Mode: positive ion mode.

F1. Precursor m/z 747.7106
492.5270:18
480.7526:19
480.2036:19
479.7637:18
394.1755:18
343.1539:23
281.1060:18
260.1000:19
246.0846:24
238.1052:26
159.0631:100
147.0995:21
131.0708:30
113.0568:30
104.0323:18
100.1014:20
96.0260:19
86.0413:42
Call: No confident match or formula. RT = 5.0 min

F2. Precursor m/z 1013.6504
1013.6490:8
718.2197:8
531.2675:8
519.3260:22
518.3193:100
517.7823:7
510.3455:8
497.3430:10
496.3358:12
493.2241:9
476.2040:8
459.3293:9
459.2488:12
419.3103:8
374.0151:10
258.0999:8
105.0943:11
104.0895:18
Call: Tentative composition C48H100N2NaO14P2+. Another ion of the same compound would help confirm this. Estimated probability 0.90. RT = 6.8 min

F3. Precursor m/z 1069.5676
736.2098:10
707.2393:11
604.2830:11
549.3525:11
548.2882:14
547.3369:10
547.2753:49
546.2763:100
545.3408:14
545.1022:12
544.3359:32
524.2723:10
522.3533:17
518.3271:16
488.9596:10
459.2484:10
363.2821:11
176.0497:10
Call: Tentative composition C48H92N2NaO18P2+. Another ion of the same compound would help confirm this. Some main peaks are unassigned, so the spectrum may be mixed. RT = 6.9 min

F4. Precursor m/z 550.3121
547.3417:20
365.2968:20
315.0696:12
283.8872:12
243.0437:13
185.0638:18
184.0612:100
176.0512:11
173.1171:11 (C9H17O3+)
143.0050:11
133.0859:11 (C6H13O3+)
124.9859:12
105.0568:11 (C7H7N+•)
104.0911:15
99.0637:12
98.9687:13
93.0584:13
74.9931:11
Call: Tentative composition C26H49NO9P+. A better scan would help confirm this. Estimated probability 0.79. RT = 7.0 min

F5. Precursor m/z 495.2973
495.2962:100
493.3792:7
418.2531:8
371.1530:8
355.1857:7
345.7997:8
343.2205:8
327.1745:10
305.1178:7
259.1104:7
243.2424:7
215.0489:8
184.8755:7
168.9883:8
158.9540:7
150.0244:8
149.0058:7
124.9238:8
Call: Tentative composition C31H40N2NaO2+. Another ion of the same compound would help confirm this. RT = 9.8 min

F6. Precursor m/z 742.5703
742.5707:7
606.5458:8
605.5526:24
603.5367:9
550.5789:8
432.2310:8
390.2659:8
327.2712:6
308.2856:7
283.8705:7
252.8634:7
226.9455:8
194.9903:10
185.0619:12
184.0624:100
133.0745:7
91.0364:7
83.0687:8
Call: Tentative composition C42H81NO7P+. A better scan would help confirm this. Some main peaks are unassigned, so the spectrum may be mixed. RT = 13.3 min

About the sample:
Organism or sample type: Homo sapiens
MS platform: maXis
Sample: material: sputum; method: C18 reversed-phase, positive ESI, maXis qTOF
Study: Cross Sectional CF Sputum Samples
